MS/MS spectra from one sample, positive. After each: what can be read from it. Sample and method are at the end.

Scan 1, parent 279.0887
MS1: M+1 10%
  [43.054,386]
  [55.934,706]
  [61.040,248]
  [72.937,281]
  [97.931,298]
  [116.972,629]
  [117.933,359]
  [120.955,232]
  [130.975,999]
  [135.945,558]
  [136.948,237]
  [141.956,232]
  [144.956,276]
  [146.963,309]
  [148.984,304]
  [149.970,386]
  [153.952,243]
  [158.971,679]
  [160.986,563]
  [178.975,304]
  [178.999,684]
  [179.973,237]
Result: Small ions: 43.054 C3H7+. RT 1353 s. Energy setting: 20.

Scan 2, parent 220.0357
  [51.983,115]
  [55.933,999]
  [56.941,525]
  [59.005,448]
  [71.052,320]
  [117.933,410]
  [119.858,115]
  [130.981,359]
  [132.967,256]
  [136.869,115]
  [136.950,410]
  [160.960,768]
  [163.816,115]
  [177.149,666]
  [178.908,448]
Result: Likely inorganic or metal-containing ion. RT 1354 s. Energy setting: 20.

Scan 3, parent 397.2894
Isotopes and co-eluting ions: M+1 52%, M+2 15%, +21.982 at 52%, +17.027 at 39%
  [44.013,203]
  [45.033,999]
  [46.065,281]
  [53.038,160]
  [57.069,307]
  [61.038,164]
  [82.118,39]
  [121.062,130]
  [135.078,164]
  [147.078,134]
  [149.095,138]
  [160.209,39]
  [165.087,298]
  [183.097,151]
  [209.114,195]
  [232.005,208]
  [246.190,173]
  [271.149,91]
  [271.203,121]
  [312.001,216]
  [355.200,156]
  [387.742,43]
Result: Small ions: 57.069 C4H9+, 46.065 C2H8N+, 45.033 C2H5O+. RT 1354 s. Energy setting: 20.

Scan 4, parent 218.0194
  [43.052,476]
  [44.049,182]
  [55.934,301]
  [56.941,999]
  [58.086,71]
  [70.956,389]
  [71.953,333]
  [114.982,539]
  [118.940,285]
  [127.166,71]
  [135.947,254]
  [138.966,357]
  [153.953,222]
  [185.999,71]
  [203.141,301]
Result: Likely inorganic or metal-containing ion. RT 1354 s. Energy setting: 20.

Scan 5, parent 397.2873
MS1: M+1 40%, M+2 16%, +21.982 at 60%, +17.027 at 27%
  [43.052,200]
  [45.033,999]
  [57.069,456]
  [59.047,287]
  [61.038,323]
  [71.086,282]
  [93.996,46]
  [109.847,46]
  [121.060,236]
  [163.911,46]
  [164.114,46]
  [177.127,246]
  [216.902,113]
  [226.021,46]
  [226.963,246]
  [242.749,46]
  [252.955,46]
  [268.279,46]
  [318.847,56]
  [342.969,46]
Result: Small ions: 71.086 C5H11+, 59.047 C3H7O+, 57.069 C4H9+, 45.033 C2H5O+, 43.052 C3H7+. RT 1354 s. Energy setting: 20.

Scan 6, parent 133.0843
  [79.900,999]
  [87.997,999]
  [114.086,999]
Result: Tentative composition C6H13O3+. Some main peaks are unassigned, so the spectrum may be mixed. RT 1354 s. Energy setting: 20.

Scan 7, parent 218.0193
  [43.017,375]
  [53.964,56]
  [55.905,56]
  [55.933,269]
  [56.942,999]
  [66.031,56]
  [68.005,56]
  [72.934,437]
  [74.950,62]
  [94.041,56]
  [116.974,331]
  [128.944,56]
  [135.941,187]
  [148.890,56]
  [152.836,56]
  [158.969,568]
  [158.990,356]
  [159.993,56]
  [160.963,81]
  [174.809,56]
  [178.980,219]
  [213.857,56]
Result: Likely inorganic or metal-containing ion. RT 1355 s. Energy setting: 20.

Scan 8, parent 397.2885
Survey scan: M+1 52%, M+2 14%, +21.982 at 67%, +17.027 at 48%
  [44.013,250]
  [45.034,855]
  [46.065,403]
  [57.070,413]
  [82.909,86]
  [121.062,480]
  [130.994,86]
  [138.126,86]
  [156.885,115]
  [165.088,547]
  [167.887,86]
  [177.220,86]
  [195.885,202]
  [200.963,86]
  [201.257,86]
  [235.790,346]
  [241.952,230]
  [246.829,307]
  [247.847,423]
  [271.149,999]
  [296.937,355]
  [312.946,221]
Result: Small ions: 57.070 C4H9+, 46.065 C2H8N+, 45.034 C2H5O+. RT 1355 s. Energy setting: 20.

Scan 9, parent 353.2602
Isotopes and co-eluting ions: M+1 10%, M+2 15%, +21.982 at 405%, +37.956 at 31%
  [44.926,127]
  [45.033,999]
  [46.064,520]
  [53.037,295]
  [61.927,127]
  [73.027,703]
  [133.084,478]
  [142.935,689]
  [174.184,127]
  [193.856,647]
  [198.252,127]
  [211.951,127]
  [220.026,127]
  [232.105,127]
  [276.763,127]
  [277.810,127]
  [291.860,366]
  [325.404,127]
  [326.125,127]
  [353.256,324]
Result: Small ions: 174.184 C10H24NO+, 73.027 C3H5O2+, 46.064 C2H8N+, 45.033 C2H5O+. RT 1355 s. Energy setting: 20.

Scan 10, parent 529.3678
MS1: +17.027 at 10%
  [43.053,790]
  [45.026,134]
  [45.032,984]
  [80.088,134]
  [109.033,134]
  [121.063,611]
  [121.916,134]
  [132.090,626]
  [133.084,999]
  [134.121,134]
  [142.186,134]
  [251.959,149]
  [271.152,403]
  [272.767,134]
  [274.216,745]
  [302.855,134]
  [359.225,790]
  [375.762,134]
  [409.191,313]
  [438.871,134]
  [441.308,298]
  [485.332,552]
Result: Small ions: 45.032 C2H5O+, 43.053 C3H7+. RT 1355 s. Energy setting: 20.

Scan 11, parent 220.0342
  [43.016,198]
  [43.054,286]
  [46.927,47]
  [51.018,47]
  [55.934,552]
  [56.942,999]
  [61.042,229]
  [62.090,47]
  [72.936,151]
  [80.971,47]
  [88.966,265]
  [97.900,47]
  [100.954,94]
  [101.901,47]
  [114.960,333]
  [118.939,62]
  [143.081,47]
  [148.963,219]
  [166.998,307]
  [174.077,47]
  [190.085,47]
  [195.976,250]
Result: Likely inorganic or metal-containing ion. The spectrum may be mixed. RT 1355 s. Energy setting: 20.

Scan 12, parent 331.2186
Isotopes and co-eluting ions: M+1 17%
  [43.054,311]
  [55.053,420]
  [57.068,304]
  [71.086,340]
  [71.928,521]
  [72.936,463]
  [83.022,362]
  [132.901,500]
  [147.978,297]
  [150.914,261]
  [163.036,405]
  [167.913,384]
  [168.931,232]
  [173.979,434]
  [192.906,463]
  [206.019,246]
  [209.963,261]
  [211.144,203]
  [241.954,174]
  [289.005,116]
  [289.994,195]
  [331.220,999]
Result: Small ions: 83.022 C3H3N2O+, 71.086 C5H11+, 55.053 C4H7+, 43.054 C3H7+. RT 1355 s. Energy setting: 20.

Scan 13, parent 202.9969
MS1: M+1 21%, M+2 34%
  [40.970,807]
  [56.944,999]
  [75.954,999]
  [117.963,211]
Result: Likely inorganic or metal-containing ion. RT 1355 s. Energy setting: 20.

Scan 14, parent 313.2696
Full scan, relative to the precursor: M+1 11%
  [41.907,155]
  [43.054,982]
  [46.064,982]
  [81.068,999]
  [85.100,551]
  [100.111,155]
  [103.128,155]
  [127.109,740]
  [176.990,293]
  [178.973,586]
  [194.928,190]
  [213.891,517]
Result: Tentative composition C19H37O3+. A better scan would help confirm this. Some main peaks are unassigned, so the spectrum may be mixed. RT 1356 s. Energy setting: 20.

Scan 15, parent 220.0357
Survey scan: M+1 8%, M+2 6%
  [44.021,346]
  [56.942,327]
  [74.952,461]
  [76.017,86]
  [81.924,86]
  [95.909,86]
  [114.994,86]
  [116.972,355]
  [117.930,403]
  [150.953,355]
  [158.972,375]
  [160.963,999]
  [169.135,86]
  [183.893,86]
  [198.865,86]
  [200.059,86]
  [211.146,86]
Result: Likely inorganic or metal-containing ion. RT 1356 s. Energy setting: 20.

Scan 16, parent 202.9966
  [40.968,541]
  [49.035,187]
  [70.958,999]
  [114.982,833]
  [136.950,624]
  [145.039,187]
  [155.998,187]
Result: Likely inorganic or metal-containing ion. RT 1356 s. Energy setting: 20.

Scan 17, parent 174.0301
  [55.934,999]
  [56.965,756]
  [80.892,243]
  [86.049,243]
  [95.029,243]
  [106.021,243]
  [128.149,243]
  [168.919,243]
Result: Tentative composition C5H8N3O2S+. A better scan would help confirm this. Some main peaks are unassigned, so the spectrum may be mixed. RT 1356 s. Energy setting: 20.

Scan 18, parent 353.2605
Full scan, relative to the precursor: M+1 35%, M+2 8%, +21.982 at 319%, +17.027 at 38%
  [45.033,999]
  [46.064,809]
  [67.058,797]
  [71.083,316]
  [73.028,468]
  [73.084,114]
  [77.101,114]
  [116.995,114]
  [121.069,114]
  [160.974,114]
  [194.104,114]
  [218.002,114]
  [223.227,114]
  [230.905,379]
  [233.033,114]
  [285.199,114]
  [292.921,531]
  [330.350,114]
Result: Losses from the precursor: C5H8 to 285.199. Small ions: 73.028 C3H5O2+, 71.083 C5H11+, 46.064 C2H8N+, 45.033 C2H5O+. RT 1356 s. Energy setting: 20.

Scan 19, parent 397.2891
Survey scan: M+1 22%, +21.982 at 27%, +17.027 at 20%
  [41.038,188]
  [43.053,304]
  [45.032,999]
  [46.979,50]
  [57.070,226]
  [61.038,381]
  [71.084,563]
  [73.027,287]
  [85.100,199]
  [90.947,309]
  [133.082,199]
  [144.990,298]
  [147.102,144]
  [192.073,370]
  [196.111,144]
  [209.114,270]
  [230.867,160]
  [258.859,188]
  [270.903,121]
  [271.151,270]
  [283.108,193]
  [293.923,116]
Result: Small ions: 85.100 C6H13+, 73.027 C3H5O2+, 71.084 C5H11+, 57.070 C4H9+, 45.032 C2H5O+, 43.053 C3H7+, 41.038 C3H5+. RT 1356 s. Energy setting: 20.

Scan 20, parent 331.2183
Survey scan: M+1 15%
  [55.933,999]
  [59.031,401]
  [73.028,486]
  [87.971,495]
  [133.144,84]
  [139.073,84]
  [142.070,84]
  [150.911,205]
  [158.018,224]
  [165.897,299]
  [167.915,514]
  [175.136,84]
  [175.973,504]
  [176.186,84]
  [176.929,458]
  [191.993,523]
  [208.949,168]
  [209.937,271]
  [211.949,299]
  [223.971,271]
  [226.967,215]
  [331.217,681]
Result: Small ions: 133.144 C5H17N4+, 73.028 C3H5O2+. RT 1356 s. Energy setting: 20.

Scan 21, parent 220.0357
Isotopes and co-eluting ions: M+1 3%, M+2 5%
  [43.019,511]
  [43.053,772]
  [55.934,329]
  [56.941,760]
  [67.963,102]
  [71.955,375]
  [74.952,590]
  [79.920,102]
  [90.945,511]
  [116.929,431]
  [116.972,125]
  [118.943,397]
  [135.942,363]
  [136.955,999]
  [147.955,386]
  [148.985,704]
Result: Likely inorganic or metal-containing ion. RT 1356 s. Energy setting: 20.

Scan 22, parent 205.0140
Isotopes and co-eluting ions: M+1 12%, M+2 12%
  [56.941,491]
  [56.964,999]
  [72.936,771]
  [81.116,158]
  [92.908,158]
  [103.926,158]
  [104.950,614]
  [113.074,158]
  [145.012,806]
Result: Likely inorganic or metal-containing ion. RT 1357 s. Energy setting: 20.

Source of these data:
Organism: Homo sapiens
Mass spectrometer: Bruker TIMS tof MS
This injection: extract: untreated raw urine; material: urine; chromatography: Reversed phase; Bruker Intensity Solo 1.8 C18-2 (2.1 × 100 mm 1.8 μm 90 Å); sample source: Urine
Dataset: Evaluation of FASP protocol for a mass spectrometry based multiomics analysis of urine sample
